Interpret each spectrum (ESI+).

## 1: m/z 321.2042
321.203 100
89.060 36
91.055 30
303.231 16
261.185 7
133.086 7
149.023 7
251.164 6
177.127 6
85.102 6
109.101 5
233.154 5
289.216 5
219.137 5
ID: Neutral losses: C2H4O2 to 261.185. By mass alone: 109.101 C8H13+, 91.055 C7H7+, 89.060 C4H9O2+, 85.102 C6H13+. No formula scored well. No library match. Observed at 1.0 min.

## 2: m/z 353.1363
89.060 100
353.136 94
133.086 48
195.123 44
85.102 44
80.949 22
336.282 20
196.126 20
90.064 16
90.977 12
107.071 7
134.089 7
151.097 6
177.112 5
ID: By mass alone: 133.086 C6H13O3+, 107.071 C4H11O3+, 89.060 C4H9O2+, 85.102 C6H13+. Ranked ion formulas (unconfirmed): C19H22NaO5+, score 0.14. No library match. Observed at 1.0 min.

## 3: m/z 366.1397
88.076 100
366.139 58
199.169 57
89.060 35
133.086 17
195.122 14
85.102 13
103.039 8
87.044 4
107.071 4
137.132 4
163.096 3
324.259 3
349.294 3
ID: By mass alone: 103.039 C4H7O3+, 89.060 C4H9O2+, 88.076 C4H10NO+, 85.102 C6H13+. No formula scored well. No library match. Observed at 1.1 min.

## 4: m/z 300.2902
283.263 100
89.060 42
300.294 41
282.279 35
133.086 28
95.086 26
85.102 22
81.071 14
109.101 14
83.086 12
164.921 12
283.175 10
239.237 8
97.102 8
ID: Composition C18H38NO2+; not identified further. Observed at 1.0 min.

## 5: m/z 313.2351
91.055 100 C7H7+
313.236 82 precursor
149.023 48
95.086 6 C7H11+
81.071 5 C6H9+
109.102 5 C8H13+
253.197 2
135.117 2
237.843 2
153.128 2
83.086 1
256.096 1
111.117 1
125.061 1
ID: C16H34NaO4+; most likely C16H34O4 as [M+Na]+. No structure assigned. Another ion of the same compound would help confirm this. Observed at 0.9 min.

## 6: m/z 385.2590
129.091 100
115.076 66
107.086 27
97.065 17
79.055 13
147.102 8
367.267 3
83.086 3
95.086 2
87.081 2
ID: Ranked ion formulas (unconfirmed): C21H37O6+, score 0.71. Top candidate: [M+H]+ of C21H36O6. Under C21H37O6+: fragment formulas: 147.102 C7H15O3+, 129.091 C7H13O2+, 115.076 C6H11O2+, 107.086 C8H11+, 97.065 C6H9O+, 79.055 C6H7+. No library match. Observed at 1.0 min.

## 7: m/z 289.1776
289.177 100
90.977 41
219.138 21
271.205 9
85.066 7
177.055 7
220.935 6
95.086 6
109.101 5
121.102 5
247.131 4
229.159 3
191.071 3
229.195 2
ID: Neutral losses: C3H6 to 247.131. By mass alone: 121.102 C9H13+, 109.101 C8H13+, 95.086 C7H11+, 85.066 C5H9O+. No formula scored well. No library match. Observed at 0.9 min.

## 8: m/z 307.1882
219.138 100 C14H19O2+ loss of C2H9NaO2
307.188 51 precursor
289.216 42
83.086 13 C6H11+
164.921 11
121.101 10 C9H13+ loss of C7H15NaO4
95.086 9 C7H11+
97.102 9 C7H13+
81.070 8 C6H9+
85.065 5 C5H9O+
135.117 4 C10H15+ loss of C6H13NaO4
109.101 4 C8H13+ loss of C8H15NaO4
107.086 4 C8H11+
145.101 4
ID: Tentative composition C16H28NaO4+. This spectrum alone may not be enough to confirm it. Observed at 0.9 min.

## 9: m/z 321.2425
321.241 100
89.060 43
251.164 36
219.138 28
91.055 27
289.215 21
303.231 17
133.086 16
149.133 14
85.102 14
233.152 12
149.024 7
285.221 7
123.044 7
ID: By mass alone: 149.133 C11H17+, 91.055 C7H7+, 89.060 C4H9O2+, 85.102 C6H13+. No formula scored well. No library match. Observed at 1.1 min.

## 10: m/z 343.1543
163.075 100 C10H11O2+ loss of C10H12O3
105.034 79 C7H5O+
247.242 15
240.232 14
83.086 12 C6H11+
135.117 11 C10H15+
265.253 11
95.086 10 C7H11+
85.102 9 C6H13+
109.102 9 C8H13+
97.102 9 C7H13+
81.071 9 C6H9+
121.101 8 C9H13+
302.143 8
ID: Tentatively Di(propylene glycol) dibenzoate, CC(COCC(C)OC(=O)c1ccccc1)OC(=O)c1ccccc1 or a related isomer (C20H22O5, [M+H]+). Observed at 1.1 min.
Ranked candidates for C20H22O5 [M+H]+: Di(propylene glycol) dibenzoate, CC(COCC(C)OC(=O)c1ccccc1)OC(=O)c1ccccc1: 45% | 2-(2-benzoyloxypropoxy)propyl benzoate, CC(COC(=O)c1ccccc1)OCC(C)OC(=O)c1ccccc1: 25% | 3-(3-benzoyloxypropoxy)propyl benzoate, O=C(OCCCOCCCOC(=O)c1ccccc1)c1ccccc1: 12% | other: 18%

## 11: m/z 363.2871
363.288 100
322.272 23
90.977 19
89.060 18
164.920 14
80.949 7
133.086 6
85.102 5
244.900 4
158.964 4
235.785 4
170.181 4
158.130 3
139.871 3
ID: By mass alone: 89.060 C4H9O2+, 85.102 C6H13+. No formula scored well. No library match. Observed at 0.9 min.

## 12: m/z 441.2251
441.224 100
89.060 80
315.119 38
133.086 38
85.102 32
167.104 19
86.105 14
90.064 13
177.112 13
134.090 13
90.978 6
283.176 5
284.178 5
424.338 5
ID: By mass alone: 89.060 C4H9O2+, 85.102 C6H13+. No formula scored well. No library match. Observed at 0.9 min.

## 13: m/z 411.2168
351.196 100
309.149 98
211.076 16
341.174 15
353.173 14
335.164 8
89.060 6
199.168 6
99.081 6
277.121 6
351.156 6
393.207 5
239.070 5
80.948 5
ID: By mass alone: 99.081 C6H11O+, 89.060 C4H9O2+. No formula scored well. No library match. Observed at 1.2 min.

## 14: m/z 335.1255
89.060 100
85.102 45 C6H13+
133.086 40
335.125 19 precursor
195.123 18
151.097 9
177.112 6
107.071 6 C4H11O3+
83.086 5 C6H11+
149.023 5 C8H5O3+ loss of C11H15NaO
141.164 2
317.211 1
99.117 1
201.163 1
ID: Tentatively c1cc(OCC2CO2)ccc1Cc1ccc(OCC2CO2)cc1 or a related isomer (C19H20O4, [M+Na]+). Another ion of the same compound would help confirm this. Observed at 0.9 min.

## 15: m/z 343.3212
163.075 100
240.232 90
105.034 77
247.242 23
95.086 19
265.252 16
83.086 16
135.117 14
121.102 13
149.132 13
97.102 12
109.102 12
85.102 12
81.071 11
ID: C21H43O3+; most likely C21H42O3 as [M+H]+. No structure assigned. Observed at 1.0 min.

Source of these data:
Organism or sample type: Homo sapiens
MS platform: Exactive (Thermo Scientific)
Study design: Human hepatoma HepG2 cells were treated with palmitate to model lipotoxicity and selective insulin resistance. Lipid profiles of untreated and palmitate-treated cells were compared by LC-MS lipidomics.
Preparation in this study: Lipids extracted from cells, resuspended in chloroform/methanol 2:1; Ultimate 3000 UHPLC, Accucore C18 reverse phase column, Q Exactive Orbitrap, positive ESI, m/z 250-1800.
Extract: chloroform/methanol
Strain: HepG2
Treatment: palmitate
Material: hepatoma cells
Data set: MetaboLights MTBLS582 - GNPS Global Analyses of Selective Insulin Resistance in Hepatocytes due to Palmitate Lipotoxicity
